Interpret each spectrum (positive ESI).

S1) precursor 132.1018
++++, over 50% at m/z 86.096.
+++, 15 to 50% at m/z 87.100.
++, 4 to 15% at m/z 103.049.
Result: Likely formula C6H13NO2 ([M+H]+, ion C6H14NO2+). (p = 0.99). Eluted at 22 s.
Peaks: m/z 86.096 C5H12N+ (loss of CH2O2)
Structure candidates for C6H13NO2 [M+H]+, most likely first: Leucine, CC(C)CC(N)C(=O)O, p=0.29; something else, p=0.71

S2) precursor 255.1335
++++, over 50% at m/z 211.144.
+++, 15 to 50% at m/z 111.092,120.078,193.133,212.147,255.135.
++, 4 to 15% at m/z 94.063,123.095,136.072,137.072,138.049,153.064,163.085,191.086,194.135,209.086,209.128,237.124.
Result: Best ion formula, uncertain: C12H19N2O4+. (p = 0.52). Eluted at 34 s.
Peaks: m/z 94.063 C6H8N+ (loss of C6H11NO4); m/z 111.092 C6H11N2+ (loss of C6H8O4); m/z 137.072 C7H9N2O+ (loss of C5H10O3); m/z 153.064 C7H9N2O2+ (loss of C5H10O2); m/z 163.085 C9H11N2O+ (loss of C3H8O3); m/z 193.133 C11H17N2O+ (loss of CH2O3); m/z 209.128 C11H17N2O2+ (loss of CH2O2); m/z 211.144 C11H19N2O2+ (loss of CO2); m/z 237.124 C12H17N2O3+ (loss of H2O); m/z 255.135 precursor

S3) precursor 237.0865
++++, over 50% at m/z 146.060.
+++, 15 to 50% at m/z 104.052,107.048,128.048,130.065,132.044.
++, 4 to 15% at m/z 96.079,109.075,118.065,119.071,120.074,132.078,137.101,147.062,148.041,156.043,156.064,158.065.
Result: Likely formula C11H12N2O4 ([M+H]+, ion C11H13N2O4+). (p = 0.84). Eluted at 57 s.
Peaks: m/z 96.079 C6H10N+ (loss of C5H3NO4); m/z 107.048 C7H7O+ (loss of C4H6N2O3); m/z 109.075 C6H9N2+ (loss of C5H4O4); m/z 118.065 C8H8N+ (loss of C3H5NO4); m/z 128.048 C9H6N+ (loss of C2H7NO4); m/z 130.065 C9H8N+ (loss of C2H5NO4); m/z 132.044 C8H6NO+ (loss of C3H7NO3); m/z 146.060 C9H8NO+ (loss of C2H5NO3); m/z 156.043 C10H6NO+ (loss of CH7NO3); m/z 156.064 C7H10NO3+ (loss of C4H3NO)
Structure candidates for C11H12N2O4 [M+H]+, most likely first: Formylkynurenine, NC(CC(=O)c1ccccc1NC=O)C(=O)O, p=0.28; 3-(3-hydroxy-2-oxo-2,3-dihydro-1H-indol-3-yl)-alanine, NC(CC1(O)C(=O)Nc2ccccc21)C(=O)O, p=0.05; something else, p=0.67

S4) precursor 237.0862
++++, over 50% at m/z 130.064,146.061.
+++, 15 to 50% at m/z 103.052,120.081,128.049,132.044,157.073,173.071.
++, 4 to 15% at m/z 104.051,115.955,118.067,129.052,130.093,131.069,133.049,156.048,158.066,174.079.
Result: Likely formula C11H12N2O4 ([M+H]+, ion C11H13N2O4+). (p = 0.78). Eluted at 94 s.
Peaks: m/z 103.052 C8H7+ (loss of C3H6N2O4); m/z 120.081 C8H10N+ (loss of C3H3NO4); m/z 128.049 C9H6N+ (loss of C2H7NO4); m/z 130.064 C9H8N+ (loss of C2H5NO4); m/z 132.044 C8H6NO+ (loss of C3H7NO3); m/z 146.061 C9H8NO+ (loss of C2H5NO3); m/z 173.071 C10H9N2O+ (loss of CH2O2 + H2O)
Structure candidates for C11H12N2O4 [M+H]+, most likely first: 3-(3-hydroxy-2-oxo-2,3-dihydro-1H-indol-3-yl)-alanine, NC(CC1(O)C(=O)Nc2ccccc21)C(=O)O, p=0.23; 1-hydroperoxy-tryptophan, NC(Cc1cn(OO)c2ccccc12)C(=O)O, p=0.05; something else, p=0.72

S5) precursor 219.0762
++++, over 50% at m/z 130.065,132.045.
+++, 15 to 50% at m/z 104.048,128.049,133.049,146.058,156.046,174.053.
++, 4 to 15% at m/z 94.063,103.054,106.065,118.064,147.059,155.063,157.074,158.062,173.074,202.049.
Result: Likely formula C11H10N2O3 ([M+H]+, ion C11H11N2O3+). (p = 0.89). Eluted at 107 s.
Peaks: m/z 103.054 C8H7+ (loss of C3H4N2O3); m/z 104.048 C7H6N+ (loss of C4H5NO3); m/z 106.065 C7H8N+ (loss of C4H3NO3); m/z 118.064 C8H8N+ (loss of C3H3NO3); m/z 128.049 C9H6N+ (loss of C2H5NO3); m/z 130.065 C9H8N+ (loss of C2H3NO3); m/z 132.045 C8H6NO+ (loss of C3H5NO2); m/z 146.058 C9H8NO+ (loss of C2H3NO2); m/z 157.074 C10H9N2+ (loss of CH2O3); m/z 174.053 C10H8NO2+ (loss of CH3NO); m/z 202.049 C11H8NO3+ (loss of NH3)

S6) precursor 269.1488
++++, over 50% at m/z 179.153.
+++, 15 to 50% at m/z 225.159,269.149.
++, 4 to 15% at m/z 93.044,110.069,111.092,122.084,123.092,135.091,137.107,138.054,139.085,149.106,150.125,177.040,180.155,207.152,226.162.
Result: Ranked ion formulas (unconfirmed): C13H21N2O4+, score 0.16. Mass differences fit CO2 to 225.159, C5H8O4 to 137.107, C6H10O4 to 123.092. By mass alone: 123.092 C7H11N2+, 111.092 C6H11N2+. Eluted at 133 s.

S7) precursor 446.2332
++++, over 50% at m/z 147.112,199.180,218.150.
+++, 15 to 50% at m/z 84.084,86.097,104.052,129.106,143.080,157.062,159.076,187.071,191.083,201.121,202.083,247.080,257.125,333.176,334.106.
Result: By mass alone: 86.097 C5H12N+. Eluted at 149 s.

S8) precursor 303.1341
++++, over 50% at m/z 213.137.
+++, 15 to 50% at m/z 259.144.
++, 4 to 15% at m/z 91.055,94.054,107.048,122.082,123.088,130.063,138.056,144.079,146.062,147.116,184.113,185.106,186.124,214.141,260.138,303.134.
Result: Best ion formula, uncertain: C16H19N2O4+. This scan alone may not settle the call. (p = 0.57). Eluted at 153 s.
Peaks: m/z 91.055 C7H7+; m/z 107.048 C7H7O+ (loss of C9H12N2O3); m/z 122.082 C4H12NO3+ (loss of C12H7NO); m/z 130.063 C9H8N+ (loss of C7H11NO4); m/z 138.056 C7H8NO2+ (loss of C9H11NO2); m/z 144.079 C10H10N+ (loss of C6H9NO4); m/z 147.116 C11H15+ (loss of C5H4N2O4); m/z 184.113 C13H14N+ (loss of C3H5NO4); m/z 185.106 C12H13N2+ (loss of C4H6O4); m/z 213.137 C14H17N2+ (loss of C2H2O4); m/z 259.144 C15H19N2O2+ (loss of CO2); m/z 303.134 precursor

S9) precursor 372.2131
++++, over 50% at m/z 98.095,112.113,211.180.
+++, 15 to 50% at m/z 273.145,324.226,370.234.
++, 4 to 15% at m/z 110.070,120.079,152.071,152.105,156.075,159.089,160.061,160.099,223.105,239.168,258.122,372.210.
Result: By mass alone: 112.113 C7H14N+, 98.095 C6H12N+. Eluted at 169 s.

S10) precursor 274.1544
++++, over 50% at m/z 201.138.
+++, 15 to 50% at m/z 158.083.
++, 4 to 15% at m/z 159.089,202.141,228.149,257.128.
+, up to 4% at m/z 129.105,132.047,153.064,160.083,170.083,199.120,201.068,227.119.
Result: Ranked ion formulas (unconfirmed): C15H20N3O2+, score 0.82. The first would be C15H19N3O2 as [M+H]+. Under C15H20N3O2+: assigned ions: 257.128 C15H17N2O2+, 228.149 C14H18N3+, 201.138 C13H17N2+. Eluted at 171 s.

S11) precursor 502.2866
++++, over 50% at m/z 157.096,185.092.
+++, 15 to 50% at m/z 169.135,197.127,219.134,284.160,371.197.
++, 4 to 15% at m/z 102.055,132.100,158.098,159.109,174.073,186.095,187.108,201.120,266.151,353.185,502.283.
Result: By mass alone: 169.135 C9H17N2O+, 102.055 C4H8NO2+. Eluted at 174 s.

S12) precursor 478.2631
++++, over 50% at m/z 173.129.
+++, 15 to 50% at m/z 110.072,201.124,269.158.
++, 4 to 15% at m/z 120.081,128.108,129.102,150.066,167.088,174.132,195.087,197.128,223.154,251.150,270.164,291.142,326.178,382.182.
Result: Unassigned. Eluted at 180 s.

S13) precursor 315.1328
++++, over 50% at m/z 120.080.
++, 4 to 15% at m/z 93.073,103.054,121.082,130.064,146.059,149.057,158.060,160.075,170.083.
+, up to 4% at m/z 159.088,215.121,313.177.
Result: Best ion formula, uncertain: C17H19N2O4+. Class: Carboxylic acids and derivatives. (p = 0.56). Eluted at 187 s.
Peaks: m/z 103.054 C8H7+; m/z 120.080 C8H10N+ (loss of C9H9NO4); m/z 130.064 C9H8N+ (loss of C8H11NO4); m/z 146.059 C9H8NO+ (loss of C8H11NO3); m/z 149.057 C4H9N2O4+ (loss of C13H10); m/z 158.060 C10H8NO+ (loss of C7H11NO3); m/z 160.075 C10H10NO+ (loss of C7H9NO3)
Structure candidates for C17H18N2O4 [M+H]+, most likely first: 2-[(3-methoxyphenyl)carbamoylamino]-3-phenylpropanoic acid, COc1cccc(NC(=O)NC(Cc2ccccc2)C(=O)O)c1, p=0.15; 2-[(4-methoxyphenyl)carbamoylamino]-3-phenylpropanoic acid, COc1ccc(NC(=O)NC(Cc2ccccc2)C(=O)O)cc1, p=0.04; something else, p=0.81

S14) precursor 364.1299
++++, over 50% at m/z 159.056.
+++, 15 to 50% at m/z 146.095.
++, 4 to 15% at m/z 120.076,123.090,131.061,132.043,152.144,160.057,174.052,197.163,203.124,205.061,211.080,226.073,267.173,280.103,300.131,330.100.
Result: Ranked ion formulas (unconfirmed): C17H22N3O4S+, score 0.44. By mass alone: 152.144 C10H18N+. Eluted at 199 s.

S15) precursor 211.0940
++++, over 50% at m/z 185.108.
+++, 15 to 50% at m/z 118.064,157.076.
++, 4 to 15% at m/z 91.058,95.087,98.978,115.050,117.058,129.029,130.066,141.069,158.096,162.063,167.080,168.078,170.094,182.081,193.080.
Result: Best ion formula, uncertain: C11H15O4+. This scan alone may not settle the call. Some main peaks are unassigned, so the spectrum may be mixed. Eluted at 210 s.

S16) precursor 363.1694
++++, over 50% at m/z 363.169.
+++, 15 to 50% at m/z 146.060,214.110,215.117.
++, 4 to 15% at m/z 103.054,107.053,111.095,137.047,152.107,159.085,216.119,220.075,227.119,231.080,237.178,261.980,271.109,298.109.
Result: Best ion formula, uncertain: C22H23N2O3+. This scan alone may not settle the call. (p = 0.83). Eluted at 218 s.
Peaks: m/z 103.054 C8H7+; m/z 146.060 C9H8NO+; m/z 152.107 C9H14NO+; m/z 215.117 C13H15N2O+ (loss of C9H8O2); m/z 220.075 C15H10NO+ (loss of C7H13NO2); m/z 227.119 C14H15N2O+ (loss of C8H8O2); m/z 231.080 C17H11O+ (loss of C5H12N2O2); m/z 363.169 precursor

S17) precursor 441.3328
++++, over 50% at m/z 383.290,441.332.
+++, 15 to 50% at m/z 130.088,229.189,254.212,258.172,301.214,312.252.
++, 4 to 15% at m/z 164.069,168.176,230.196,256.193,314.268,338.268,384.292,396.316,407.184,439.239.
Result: Unknown. Eluted at 221 s.

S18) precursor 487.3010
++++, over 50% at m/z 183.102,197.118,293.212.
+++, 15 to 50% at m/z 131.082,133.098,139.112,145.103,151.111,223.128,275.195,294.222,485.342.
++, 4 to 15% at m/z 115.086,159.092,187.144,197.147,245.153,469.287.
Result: Best ion formula, uncertain: C29H43O6+. This scan alone may not settle the call. (p = 0.88). Eluted at 264 s.
Peaks: m/z 139.112 C9H15O+; m/z 151.111 C10H15O+; m/z 183.102 C10H15O3+; m/z 197.118 C11H17O3+; m/z 245.153 C16H21O2+; m/z 293.212 C18H29O3+ (loss of C11H14O3)

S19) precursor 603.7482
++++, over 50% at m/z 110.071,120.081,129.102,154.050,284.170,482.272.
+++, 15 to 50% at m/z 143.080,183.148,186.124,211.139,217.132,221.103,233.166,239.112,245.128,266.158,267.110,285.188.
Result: Unassigned. Eluted at 272 s.

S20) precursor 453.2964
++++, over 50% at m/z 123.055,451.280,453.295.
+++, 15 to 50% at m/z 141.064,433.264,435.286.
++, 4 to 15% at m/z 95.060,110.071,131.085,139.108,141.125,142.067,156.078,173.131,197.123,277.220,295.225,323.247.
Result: Best ion formula, uncertain: C29H41O4+. Another ion of the same compound would help confirm this. Eluted at 276 s.

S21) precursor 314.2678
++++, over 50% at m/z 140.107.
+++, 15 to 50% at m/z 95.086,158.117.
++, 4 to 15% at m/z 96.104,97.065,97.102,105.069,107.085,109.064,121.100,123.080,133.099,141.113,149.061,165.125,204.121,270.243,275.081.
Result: Best ion formula, uncertain: C18H36NO3+. (p = 0.84). Eluted at 295 s.
Peaks: m/z 95.086 C7H11+; m/z 97.065 C6H9O+; m/z 97.102 C7H13+; m/z 105.069 C8H9+; m/z 107.085 C8H11+; m/z 109.064 C7H9O+; m/z 121.100 C9H13+ (loss of C9H23NO3); m/z 123.080 C8H11O+ (loss of C10H25NO2); m/z 133.099 C10H13+ (loss of C8H23NO3); m/z 140.107 C8H14NO+ (loss of C10H22O2); m/z 158.117 C8H16NO2+ (loss of C10H20O); m/z 165.125 C11H17O+ (loss of C7H19NO2); m/z 270.243 C16H32NO2+ (loss of C2H4O)

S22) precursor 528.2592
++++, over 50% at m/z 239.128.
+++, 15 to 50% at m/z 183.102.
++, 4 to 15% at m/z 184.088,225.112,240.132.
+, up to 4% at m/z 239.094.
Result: Ranked ion formulas (unconfirmed): C26H42NO8S+, score 0.14; C29H38NO8+, score 0.08. Eluted at 301 s.

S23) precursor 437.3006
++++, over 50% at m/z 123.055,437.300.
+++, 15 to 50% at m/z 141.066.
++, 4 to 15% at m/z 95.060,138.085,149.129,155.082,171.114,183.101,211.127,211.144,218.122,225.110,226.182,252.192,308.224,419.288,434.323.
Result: Likely formula C24H40N2O5 ([M+H]+, ion C24H41N2O5+). This scan alone may not settle the call. (p = 0.71). Eluted at 302 s.
Peaks: m/z 95.060 C5H7N2+; m/z 123.055 C6H7N2O+; m/z 141.066 C6H9N2O2+; m/z 149.129 C6H17N2O2+; m/z 155.082 C7H11N2O2+; m/z 171.114 C8H15N2O2+; m/z 183.101 C10H15O3+; m/z 211.127 C7H19N2O5+; m/z 211.144 C11H19N2O2+; m/z 225.110 C12H17O4+; m/z 226.182 C13H24NO2+; m/z 252.192 C15H26NO2+ (loss of C9H15NO3); m/z 419.288 C24H39N2O4+ (loss of H2O); m/z 437.300 precursor

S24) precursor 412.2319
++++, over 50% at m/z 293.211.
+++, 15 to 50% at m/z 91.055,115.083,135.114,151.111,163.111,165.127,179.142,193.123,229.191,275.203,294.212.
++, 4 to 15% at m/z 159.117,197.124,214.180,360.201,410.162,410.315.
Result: Best ion formula, uncertain: C21H34NO7+. This scan alone may not settle the call. (p = 0.75). Eluted at 302 s.
Peaks: m/z 91.055 C7H7+; m/z 151.111 C10H15O+; m/z 159.117 C12H15+; m/z 163.111 C11H15O+; m/z 165.127 C11H17O+; m/z 179.142 C12H19O+; m/z 193.123 C12H17O2+; m/z 214.180 C12H24NO2+ (loss of C9H10O5); m/z 293.211 C18H29O3+ (loss of C3H5NO4); m/z 360.201 C17H30NO7+ (loss of C4H4)

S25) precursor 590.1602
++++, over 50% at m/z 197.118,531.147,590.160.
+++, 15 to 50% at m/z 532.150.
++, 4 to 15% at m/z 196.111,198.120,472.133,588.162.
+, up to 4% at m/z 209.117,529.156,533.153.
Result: Ranked ion formulas (unconfirmed): C26H28N3O13+, score 0.17. Eluted at 313 s.

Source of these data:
Species: Mus musculus
Mass spectrometer: impact
Study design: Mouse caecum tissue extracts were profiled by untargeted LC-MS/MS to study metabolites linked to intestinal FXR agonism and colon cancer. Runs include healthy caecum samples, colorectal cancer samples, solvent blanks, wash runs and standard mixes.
Health: healthy
Extract: methanol-water (1:1)
Method: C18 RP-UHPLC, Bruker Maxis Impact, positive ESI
Material: caecum tissue
Project: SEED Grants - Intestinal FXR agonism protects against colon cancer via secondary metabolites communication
